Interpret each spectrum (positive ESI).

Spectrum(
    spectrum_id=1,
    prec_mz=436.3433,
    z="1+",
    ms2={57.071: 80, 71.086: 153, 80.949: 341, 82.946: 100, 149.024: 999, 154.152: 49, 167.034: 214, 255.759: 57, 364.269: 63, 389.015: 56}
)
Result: C26H46NO4+; most likely C26H42O4 as [M+NH4]+. No structure assigned. Eluted at 0.1 min.
Candidates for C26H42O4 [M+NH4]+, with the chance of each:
  Dinonyl phthalate, CCCCCCCCCOC(=O)c1ccccc1C(=O)OCCCCCCCCC (0.11)
  Octyl decyl phthalate, CCCCCCCCCCOC(=O)c1ccccc1C(=O)OCCCCCCCC (0.05)
  1-O-heptyl 2-O-undecyl benzene-1,2-dicarboxylate, CCCCCCCCCCCOC(=O)c1ccccc1C(=O)OCCCCCCC (0.04)
  bis(2-ethylheptyl) benzene-1,2-dicarboxylate, CCCCCC(CC)COC(=O)c1ccccc1C(=O)OCC(CC)CCCCC (0.03)
  none of these (0.77)

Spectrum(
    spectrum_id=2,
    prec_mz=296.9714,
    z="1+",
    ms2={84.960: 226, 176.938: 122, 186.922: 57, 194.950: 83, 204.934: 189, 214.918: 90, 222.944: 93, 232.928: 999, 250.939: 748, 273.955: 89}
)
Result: Likely inorganic or metal-containing ion. Eluted at 0.1 min.

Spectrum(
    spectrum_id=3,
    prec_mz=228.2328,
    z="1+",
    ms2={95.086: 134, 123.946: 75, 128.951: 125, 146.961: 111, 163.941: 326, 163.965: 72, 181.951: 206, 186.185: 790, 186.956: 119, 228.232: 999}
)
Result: Neutral losses: C3H6 to 186.185. Eluted at 0.2 min.

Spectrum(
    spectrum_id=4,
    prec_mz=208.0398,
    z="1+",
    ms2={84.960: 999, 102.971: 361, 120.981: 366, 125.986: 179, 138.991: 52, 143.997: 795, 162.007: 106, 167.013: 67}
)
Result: Reads as calcium adduct ion (CaC7H10N3O2+). Eluted at 0.3 min.

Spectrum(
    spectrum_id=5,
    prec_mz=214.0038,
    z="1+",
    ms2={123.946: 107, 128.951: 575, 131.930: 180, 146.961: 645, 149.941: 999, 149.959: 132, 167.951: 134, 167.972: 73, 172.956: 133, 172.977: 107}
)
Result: Likely inorganic or metal-containing ion. Eluted at 0.4 min.

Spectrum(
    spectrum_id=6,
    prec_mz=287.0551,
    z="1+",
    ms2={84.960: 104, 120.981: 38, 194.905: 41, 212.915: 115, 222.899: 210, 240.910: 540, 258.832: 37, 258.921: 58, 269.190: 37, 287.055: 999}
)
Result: Likely inorganic or metal-containing ion. Eluted at 0.5 min.

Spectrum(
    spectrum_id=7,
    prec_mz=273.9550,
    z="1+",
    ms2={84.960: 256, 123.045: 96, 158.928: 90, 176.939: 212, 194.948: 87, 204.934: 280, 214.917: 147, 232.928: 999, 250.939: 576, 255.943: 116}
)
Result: Likely inorganic or metal-containing ion. Eluted at 0.8 min.

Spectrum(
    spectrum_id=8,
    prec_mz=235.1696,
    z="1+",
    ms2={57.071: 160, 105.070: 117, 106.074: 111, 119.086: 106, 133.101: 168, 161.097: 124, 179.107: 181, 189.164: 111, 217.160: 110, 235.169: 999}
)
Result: Fragment formulas: 179.107 C11H15O2+, 161.097 C11H13O+, 133.101 C10H13+, 57.071 C4H9+. C15H23O2+; most likely C15H22O2 as [M+H]+. No structure assigned. Eluted at 0.8 min.

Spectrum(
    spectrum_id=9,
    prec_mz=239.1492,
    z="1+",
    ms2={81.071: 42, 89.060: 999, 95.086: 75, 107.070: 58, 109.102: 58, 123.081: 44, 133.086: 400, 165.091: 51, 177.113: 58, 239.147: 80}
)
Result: Fragment formulas: 133.086 C6H13O3+, 95.086 C7H11+, 89.060 C4H9O2+. [M+H]+ of C10H22O6, probably pentaethylene glycol, OCCOCCOCCOCCOCCO. Eluted at 0.9 min.
Candidates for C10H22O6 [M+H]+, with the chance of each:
  pentaethylene glycol, OCCOCCOCCOCCOCCO (0.86)
  none of these (0.14)

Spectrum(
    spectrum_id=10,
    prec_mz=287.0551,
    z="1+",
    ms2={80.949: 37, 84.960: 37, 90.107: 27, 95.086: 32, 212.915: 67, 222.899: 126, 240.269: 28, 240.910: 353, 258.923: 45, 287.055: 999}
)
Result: Likely inorganic or metal-containing ion. Eluted at 1.0 min.

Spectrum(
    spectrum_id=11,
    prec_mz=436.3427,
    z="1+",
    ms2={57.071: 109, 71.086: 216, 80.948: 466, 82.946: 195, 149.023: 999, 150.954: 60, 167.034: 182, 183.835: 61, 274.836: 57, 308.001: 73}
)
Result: Low-mass fragments fit 71.086 C5H11+, 57.071 C4H9+. Eluted at 1.0 min.

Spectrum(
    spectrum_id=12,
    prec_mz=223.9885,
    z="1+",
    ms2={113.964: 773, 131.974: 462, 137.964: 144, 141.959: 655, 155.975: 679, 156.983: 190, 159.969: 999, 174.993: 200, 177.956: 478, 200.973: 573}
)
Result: Likely inorganic or metal-containing ion. Eluted at 1.0 min.

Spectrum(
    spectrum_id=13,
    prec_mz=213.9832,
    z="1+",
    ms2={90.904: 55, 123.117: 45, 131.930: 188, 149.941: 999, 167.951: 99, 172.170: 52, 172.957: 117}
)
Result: Likely inorganic or metal-containing ion. Eluted at 1.1 min.

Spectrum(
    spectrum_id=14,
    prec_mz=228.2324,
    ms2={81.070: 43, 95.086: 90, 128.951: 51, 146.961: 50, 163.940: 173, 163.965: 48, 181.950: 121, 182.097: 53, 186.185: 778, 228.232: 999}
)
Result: Ion formula probably C14H30NO+. A better scan would help confirm this. Eluted at 1.1 min.

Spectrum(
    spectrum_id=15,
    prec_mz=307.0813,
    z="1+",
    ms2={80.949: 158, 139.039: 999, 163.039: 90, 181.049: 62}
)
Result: [M+H]+ of C15H14O7, probably Epigallocatechin, Oc1cc(O)c2c(c1)OC(c1cc(O)c(O)c(O)c1)C(O)C2. Eluted at 1.2 min.
Candidates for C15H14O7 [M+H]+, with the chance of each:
  Epigallocatechin, Oc1cc(O)c2c(c1)OC(c1cc(O)c(O)c(O)c1)C(O)C2 (0.85)
  none of these (0.15)

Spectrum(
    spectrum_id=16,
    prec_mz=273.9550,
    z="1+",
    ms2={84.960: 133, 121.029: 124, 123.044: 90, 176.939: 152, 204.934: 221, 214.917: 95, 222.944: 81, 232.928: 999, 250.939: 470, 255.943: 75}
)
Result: Likely inorganic or metal-containing ion. Eluted at 1.6 min.

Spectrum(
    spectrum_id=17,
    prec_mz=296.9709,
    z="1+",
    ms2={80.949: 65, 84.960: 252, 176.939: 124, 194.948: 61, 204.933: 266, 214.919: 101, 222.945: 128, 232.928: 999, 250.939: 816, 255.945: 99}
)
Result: Likely inorganic or metal-containing ion. Eluted at 1.6 min.

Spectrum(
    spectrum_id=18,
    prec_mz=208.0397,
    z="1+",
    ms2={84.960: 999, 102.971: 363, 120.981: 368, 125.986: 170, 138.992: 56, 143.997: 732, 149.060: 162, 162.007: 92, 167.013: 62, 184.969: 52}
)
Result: Reads as calcium adduct ion (CaC7H10N3O2+). Eluted at 1.6 min.

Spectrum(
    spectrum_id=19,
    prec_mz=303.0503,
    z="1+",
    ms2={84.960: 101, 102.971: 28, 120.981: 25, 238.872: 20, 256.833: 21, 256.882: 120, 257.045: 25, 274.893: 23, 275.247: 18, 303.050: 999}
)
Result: Likely inorganic or metal-containing ion. Eluted at 1.8 min.

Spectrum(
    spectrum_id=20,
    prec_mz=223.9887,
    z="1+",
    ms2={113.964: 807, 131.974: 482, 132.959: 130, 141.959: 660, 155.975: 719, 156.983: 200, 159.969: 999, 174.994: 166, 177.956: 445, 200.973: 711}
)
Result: Likely inorganic or metal-containing ion. Eluted at 1.8 min.

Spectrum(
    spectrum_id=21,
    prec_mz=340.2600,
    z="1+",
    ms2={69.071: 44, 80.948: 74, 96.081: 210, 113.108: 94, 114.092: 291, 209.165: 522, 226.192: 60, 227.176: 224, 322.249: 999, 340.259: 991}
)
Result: [M+H]+ of C18H33N3O3, probably O=C1CCCCCNC(=O)CCCCCNC(=O)CCCCCN1. Eluted at 1.8 min.
Candidates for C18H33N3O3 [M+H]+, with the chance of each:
  O=C1CCCCCNC(=O)CCCCCNC(=O)CCCCCN1 (0.74)
  none of these (0.26)

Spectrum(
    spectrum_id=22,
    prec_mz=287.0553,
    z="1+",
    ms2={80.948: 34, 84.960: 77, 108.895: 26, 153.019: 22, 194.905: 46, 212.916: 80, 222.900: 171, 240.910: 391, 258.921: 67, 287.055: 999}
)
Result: Likely inorganic or metal-containing ion. Eluted at 1.9 min.

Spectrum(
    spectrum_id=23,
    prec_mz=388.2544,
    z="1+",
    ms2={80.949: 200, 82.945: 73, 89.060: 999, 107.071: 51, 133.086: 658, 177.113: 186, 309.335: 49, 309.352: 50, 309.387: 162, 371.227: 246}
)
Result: Low-mass fragments fit 133.086 C6H13O3+, 107.071 C4H11O3+, 89.060 C4H9O2+. Eluted at 2.0 min.

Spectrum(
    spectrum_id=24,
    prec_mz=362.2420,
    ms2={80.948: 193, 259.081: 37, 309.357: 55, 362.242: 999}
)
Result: The ion is C18H33N3NaO3+. This ion alone may not settle the call. Eluted at 2.0 min.

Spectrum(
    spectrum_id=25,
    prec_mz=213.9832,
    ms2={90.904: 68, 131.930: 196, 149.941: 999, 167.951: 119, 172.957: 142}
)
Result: Likely inorganic or metal-containing ion. Eluted at 2.1 min.

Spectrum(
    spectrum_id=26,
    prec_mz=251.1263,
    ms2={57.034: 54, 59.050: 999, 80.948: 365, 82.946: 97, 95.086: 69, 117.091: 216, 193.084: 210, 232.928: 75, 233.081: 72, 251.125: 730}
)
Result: Low-mass fragments fit 117.091 C6H13O2+, 95.086 C7H11+, 59.050 C3H7O+, 57.034 C3H5O+. Eluted at 2.3 min.

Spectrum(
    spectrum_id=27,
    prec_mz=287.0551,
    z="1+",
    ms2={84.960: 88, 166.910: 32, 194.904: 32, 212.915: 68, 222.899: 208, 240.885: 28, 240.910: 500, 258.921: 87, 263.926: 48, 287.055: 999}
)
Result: Likely inorganic or metal-containing ion. Eluted at 2.3 min.

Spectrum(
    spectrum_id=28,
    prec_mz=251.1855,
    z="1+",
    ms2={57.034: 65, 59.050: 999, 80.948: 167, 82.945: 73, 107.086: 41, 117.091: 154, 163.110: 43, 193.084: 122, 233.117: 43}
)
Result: Fragment formulas: 117.091 C6H13O2+, 59.050 C3H7O+, 57.034 C3H5O+. Tentatively Tetrapropylene glycol, CC(O)COC(C)COC(C)COC(C)CO (C12H26O5, [M+H]+). Likely class: Organooxygen compounds. Eluted at 2.4 min.
Candidates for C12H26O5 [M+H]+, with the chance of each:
  Tetrapropylene glycol, CC(O)COC(C)COC(C)COC(C)CO (0.63)
  none of these (0.37)

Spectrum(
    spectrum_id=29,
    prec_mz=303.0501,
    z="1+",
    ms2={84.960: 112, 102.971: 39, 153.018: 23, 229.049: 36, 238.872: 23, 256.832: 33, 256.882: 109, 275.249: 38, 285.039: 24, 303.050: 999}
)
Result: Likely inorganic or metal-containing ion. Eluted at 2.4 min.

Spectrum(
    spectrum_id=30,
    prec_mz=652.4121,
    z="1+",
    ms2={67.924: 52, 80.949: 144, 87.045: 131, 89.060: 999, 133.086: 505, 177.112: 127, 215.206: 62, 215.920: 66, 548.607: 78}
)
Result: [M+NH4]+ of C28H58O15, probably HO-PEG14-OH, OCCOCCOCCOCCOCCOCCOCCOCCOCCOCCOCCOCCOCCOCCO. Likely class: Organooxygen compounds. Eluted at 2.5 min.
Candidates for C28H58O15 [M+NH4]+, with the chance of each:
  HO-PEG14-OH, OCCOCCOCCOCCOCCOCCOCCOCCOCCOCCOCCOCCOCCOCCO (0.84)
  none of these (0.16)

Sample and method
Mass spectrometer: Q Exactive
Study design: Mouse fecal samples from ApoE knockout mice were analysed by LC-MS/MS to validate novel bile acid conjugates annotated by the COSMIC workflow. Runs include synthetic bile acid standards, fecal samples and samples spiked with standards.
Material: phenylalanine-conjugated bile acid standard
Run type: standard
Project: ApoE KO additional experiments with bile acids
Keywords: Fecal, Mice, Bile acids
MassIVE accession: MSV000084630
